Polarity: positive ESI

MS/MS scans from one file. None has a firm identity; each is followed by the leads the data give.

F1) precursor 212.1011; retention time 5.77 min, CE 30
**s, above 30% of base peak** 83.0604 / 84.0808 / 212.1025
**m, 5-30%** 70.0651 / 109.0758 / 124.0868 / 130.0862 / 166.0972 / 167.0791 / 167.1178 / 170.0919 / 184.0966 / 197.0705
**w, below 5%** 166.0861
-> Small ions: 170.0919 C7H12N3O2+, 166.0972 C8H12N3O+, 166.0861 C9H12NO2+, 130.0862 C6H12NO2+, 124.0868 C6H10N3+, 109.0758 C6H9N2+, 84.0808 C5H10N+, 83.0604 C4H7N2+, 70.0651 C4H8N+. No formula scored well. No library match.

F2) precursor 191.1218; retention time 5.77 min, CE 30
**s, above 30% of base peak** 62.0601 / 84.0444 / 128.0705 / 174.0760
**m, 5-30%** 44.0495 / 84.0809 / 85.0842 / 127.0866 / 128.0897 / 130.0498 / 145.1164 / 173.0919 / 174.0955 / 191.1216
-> Likely formula C7H15N3O3 ([M+H]+, ion C7H16N3O3+). The selected precursor is its M+1 isotope peak. Estimated probability 0.89.

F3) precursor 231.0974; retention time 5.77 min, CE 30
**s, above 30% of base peak** 70.0652 [C4H8N+] / 84.0808 [C5H10N+] / 88.0393 [C3H6NO2+] / 116.0705 [C5H10NO2+] / 130.0862 [C6H12NO2+] / 196.0603 [C9H10NO4+ (loss of H2O + NH3)] / 231.0976 [C9H15N2O5+ precursor]
**m, 5-30%** 125.0709 [C6H9N2O+] / 168.1383 / 171.0763 [C7H11N2O3+ (loss of C2H4O2)] / 185.1283 / 186.0913 / 188.0705 / 213.0868 [C9H13N2O4+ (loss of H2O)]
-> Tentatively Aspartyl-proline, NC(CC(=O)O)C(=O)N1CCCC1C(=O)O or a related isomer (C9H14N2O5, [M+H]+). Estimated probability 0.63.
Structure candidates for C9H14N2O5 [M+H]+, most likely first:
0.63 Aspartyl-proline, NC(CC(=O)O)C(=O)N1CCCC1C(=O)O
0.37 other

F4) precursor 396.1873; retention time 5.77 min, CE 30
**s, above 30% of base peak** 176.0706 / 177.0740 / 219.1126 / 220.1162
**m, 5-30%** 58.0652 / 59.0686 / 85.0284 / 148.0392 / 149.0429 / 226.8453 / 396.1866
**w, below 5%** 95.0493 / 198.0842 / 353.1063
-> Small ions: 85.0284 C4H5O2+, 58.0652 C3H8N+. No formula scored well. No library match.

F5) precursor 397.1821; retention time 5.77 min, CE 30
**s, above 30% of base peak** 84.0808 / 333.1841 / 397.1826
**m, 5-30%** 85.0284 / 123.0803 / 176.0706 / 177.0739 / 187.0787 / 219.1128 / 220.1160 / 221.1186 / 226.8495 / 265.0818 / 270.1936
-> Small ions: 123.0803 C8H11O+, 85.0284 C4H5O2+, 84.0808 C5H10N+. No formula scored well. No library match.

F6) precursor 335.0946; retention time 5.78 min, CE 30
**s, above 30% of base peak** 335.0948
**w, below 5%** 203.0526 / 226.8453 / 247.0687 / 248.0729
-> The ion is C11H20NaO10+. This scan alone may not settle the call.

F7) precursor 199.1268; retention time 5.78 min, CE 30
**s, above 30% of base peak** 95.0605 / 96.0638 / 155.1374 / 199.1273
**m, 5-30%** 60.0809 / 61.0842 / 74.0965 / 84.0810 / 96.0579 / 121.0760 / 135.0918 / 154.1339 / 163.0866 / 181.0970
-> The ion is C9H16N3O2+. The selected precursor is its M+1 isotope peak.

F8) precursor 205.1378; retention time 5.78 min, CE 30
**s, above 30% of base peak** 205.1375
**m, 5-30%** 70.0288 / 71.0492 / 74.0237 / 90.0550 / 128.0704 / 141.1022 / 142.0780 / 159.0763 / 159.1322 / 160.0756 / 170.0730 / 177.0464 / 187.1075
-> Likely formula C8H17N3O3 ([M+H]+, ion C8H18N3O3+). The selected precursor is its M+1 isotope peak. Estimated probability 0.80.

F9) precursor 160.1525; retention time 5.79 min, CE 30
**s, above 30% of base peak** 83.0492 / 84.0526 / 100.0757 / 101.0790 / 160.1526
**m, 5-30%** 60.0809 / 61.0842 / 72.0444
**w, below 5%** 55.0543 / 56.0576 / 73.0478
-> The ion is C8H19N2O+. The selected precursor is its M+1 isotope peak.

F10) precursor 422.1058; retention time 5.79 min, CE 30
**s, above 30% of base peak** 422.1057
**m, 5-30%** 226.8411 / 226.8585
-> The ion is C14H25KNO11+. This ion alone may not settle the call.

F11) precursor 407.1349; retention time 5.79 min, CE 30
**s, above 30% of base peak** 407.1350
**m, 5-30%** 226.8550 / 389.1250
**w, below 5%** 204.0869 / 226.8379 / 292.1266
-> The ion is C14H25NNaO11+. The selected precursor is its M+1 isotope peak.

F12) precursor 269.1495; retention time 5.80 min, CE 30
**s, above 30% of base peak** 84.0808 [C5H10N+] / 110.0712 / 140.0706 [C7H10NO2+] / 156.0767 / 269.1497 [C13H21N2O4+ precursor]
**m, 5-30%** 72.0444 [C3H6NO+] / 114.0550 [C5H8NO2+] / 130.0862 [C6H12NO2+] / 223.1187 / 224.1279 [C12H18NO3+ (loss of CH3NO)] / 226.8441 / 226.8552
**w, below 5%** 123.0553 [C6H7N2O+] / 251.1141
-> Best ion formula, uncertain: C13H21N2O4+. Estimated probability 0.79.

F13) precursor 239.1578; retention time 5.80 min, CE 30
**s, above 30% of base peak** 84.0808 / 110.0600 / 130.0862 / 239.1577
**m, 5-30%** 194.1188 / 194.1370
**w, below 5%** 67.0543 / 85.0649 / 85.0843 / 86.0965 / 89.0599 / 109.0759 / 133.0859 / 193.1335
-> Best ion formula, uncertain: C12H20N3O2+. The selected precursor is its M+1 isotope peak. Estimated probability 0.68.

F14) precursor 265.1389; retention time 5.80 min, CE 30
**s, above 30% of base peak** 86.0601 [C4H8NO+] / 132.0767 / 133.0801 / 229.1180 [C10H17N2O4+ (loss of 2 H2O)] / 265.1395 [C10H21N2O6+ precursor]
**m, 5-30%** 90.0549 [C3H8NO2+] / 91.0583 / 98.0600 [C5H8NO+] / 133.0737 / 164.0706 [C9H10NO2+] / 181.0971 [C9H13N2O2+ (loss of CH8O4)] / 194.0811 [C10H12NO3+ (loss of H9NO3)] / 212.0914 [C10H14NO4+ (loss of 2 H2O + NH3)] / 247.1285 [C10H19N2O5+ (loss of H2O)]
-> Best ion formula, uncertain: C10H21N2O6+. This ion alone may not settle the call. Estimated probability 0.81.

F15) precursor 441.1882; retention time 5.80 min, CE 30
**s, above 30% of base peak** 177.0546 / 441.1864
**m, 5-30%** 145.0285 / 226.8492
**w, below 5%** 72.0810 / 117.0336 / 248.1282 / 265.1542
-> No formula scored well. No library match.

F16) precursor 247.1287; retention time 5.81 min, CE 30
**s, above 30% of base peak** 84.0808 [C5H10N+] / 86.0600 [C4H8NO+] / 98.9841 / 247.1283 [C10H19N2O5+ precursor]
**m, 5-30%** 90.0549 [C3H8NO2+] / 91.0543 [C7H7+] / 98.0600 [C5H8NO+] / 126.0912 [C7H12NO+] / 129.0658 [C5H9N2O2+] / 142.0862 [C7H12NO2+] / 173.0205 / 181.0970 [C9H13N2O2+ (loss of CH6O3)] / 226.8430 / 229.1182 [C10H17N2O4+ (loss of H2O)]
-> Best ion formula, uncertain: C10H19N2O5+. Estimated probability 0.90.

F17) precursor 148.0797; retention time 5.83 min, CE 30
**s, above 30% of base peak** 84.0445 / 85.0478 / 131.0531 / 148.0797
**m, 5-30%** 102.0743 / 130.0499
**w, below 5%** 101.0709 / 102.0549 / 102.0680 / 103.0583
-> The ion is C5H11N2O3+. The selected precursor is its M+1 isotope peak.

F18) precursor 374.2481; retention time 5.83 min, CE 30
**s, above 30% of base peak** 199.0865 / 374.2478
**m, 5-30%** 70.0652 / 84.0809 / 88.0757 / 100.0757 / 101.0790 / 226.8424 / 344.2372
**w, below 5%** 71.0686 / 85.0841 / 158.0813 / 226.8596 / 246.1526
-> Best ion formula, uncertain: C17H33N4O5+. The selected precursor is its M+1 isotope peak. Estimated probability 0.89.

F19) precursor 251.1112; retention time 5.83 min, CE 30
**s, above 30% of base peak** 251.1125 [C9H16N4NaO3+ precursor]
**m, 5-30%** 57.0700 [C4H9+] / 84.0809 [C5H10N+] / 177.1274 / 190.0949 [C8H13N3NaO+ (loss of CH3NO2)] / 206.0899 [C8H13N3NaO2+ (loss of CH3NO)] / 226.8412 / 226.8432 / 226.8580 / 234.0849 [C9H13N3NaO3+ (loss of NH3)]
**w, below 5%** 59.0492 [C3H7O+] / 215.0813 / 226.8546 / 233.0925
-> [M+Na]+ of C9H16N4O3, probably CC1NC(=NCCCC(N)C(=O)O)N=C1O. This ion alone may not settle the call. Estimated probability 0.83.

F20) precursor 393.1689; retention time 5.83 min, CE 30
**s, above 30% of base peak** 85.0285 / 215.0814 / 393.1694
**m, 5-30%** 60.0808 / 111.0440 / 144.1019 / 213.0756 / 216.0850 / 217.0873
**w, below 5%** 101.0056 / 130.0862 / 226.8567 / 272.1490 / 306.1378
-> Small ions: 144.1019 C7H14NO2+, 111.0440 C6H7O2+, 85.0285 C4H5O2+, 60.0808 C3H10N+. No formula scored well. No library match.

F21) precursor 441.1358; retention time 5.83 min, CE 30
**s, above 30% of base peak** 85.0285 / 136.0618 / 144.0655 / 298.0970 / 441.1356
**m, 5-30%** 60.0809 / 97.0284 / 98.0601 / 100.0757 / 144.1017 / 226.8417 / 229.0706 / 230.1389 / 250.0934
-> Small ions: 144.1017 C7H14NO2+, 144.0655 C6H10NO3+, 136.0618 C5H6N5+, 100.0757 C5H10NO+, 98.0601 C5H8NO+, 97.0284 C5H5O2+, 85.0285 C4H5O2+, 60.0809 C3H10N+. No formula scored well. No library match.

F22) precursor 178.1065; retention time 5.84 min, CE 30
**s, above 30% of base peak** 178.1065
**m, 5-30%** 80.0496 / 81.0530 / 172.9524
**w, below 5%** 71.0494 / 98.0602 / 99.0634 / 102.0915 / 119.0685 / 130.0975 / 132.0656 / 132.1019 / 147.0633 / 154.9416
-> Mass differences fit CH5N to 147.0633, CH2O2 to 132.1019, C2H6O to 132.0656. Small ions: 132.1019 C6H14NO2+, 132.0656 C5H10NO3+, 130.0975 C5H12N3O+, 102.0915 C5H12NO+, 71.0494 C4H7O+. No formula scored well. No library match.

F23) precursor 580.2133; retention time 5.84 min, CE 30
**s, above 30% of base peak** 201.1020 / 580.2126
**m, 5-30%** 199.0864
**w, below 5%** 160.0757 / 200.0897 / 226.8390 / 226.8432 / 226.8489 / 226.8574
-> Formula candidates: C26H34N3O12+ 0.34. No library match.

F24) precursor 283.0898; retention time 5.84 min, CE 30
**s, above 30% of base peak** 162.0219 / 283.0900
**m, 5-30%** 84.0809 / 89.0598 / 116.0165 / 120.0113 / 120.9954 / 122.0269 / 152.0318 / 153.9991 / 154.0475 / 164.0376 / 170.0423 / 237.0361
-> The ion is C10H16N2NaO6+. This ion alone may not settle the call.

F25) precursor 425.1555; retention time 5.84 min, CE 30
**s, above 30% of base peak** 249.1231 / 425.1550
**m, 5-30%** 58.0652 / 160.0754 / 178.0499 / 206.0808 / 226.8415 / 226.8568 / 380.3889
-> Mass differences fit C6H8O6 to 249.1231. Formula candidates: C19H25N2O9+ 0.58. Top candidate: [M+H]+ of C19H24N2O9. If C19H25N2O9+: fragments: 249.1231 C13H17N2O3+, 206.0808 C11H12NO3+, 178.0499 C9H8NO3+, 160.0754 C10H10NO+, 58.0652 C3H8N+. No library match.

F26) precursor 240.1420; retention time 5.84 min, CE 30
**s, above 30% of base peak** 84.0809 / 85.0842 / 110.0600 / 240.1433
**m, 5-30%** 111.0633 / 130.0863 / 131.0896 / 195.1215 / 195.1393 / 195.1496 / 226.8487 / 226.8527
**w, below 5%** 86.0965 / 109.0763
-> Small ions: 110.0600 C6H8NO+, 86.0965 C5H12N+, 84.0809 C5H10N+. No formula scored well. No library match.

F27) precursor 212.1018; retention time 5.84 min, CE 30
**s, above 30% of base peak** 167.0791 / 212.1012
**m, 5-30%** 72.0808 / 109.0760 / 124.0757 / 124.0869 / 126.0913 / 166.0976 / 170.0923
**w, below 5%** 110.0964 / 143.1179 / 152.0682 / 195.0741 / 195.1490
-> Mass differences fit C2H2O to 170.0923, CH2O2 to 166.0976. Small ions: 170.0923 C7H12N3O2+, 166.0976 C8H12N3O+, 143.1179 C7H15N2O+, 126.0913 C7H12NO+, 124.0869 C6H10N3+, 124.0757 C7H10NO+, 110.0964 C7H12N+, 109.0760 C6H9N2+, 72.0808 C4H10N+. No formula scored well. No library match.

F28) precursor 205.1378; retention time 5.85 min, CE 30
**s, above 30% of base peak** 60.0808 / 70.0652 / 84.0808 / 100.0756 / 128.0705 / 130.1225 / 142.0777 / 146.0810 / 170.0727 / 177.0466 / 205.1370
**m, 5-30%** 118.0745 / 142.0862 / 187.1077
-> Best ion formula, uncertain: C8H18N3O3+. The selected precursor is its M+1 isotope peak. Estimated probability 0.53.

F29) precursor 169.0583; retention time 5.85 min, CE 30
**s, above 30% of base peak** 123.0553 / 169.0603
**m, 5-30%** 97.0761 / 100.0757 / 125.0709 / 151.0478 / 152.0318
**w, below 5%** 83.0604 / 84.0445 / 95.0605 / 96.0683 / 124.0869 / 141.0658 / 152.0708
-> Mass differences fit NH3 to 152.0318, H2O to 151.0478. Small ions: 100.0757 C5H10NO+, 97.0761 C5H9N2+. No formula scored well. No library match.
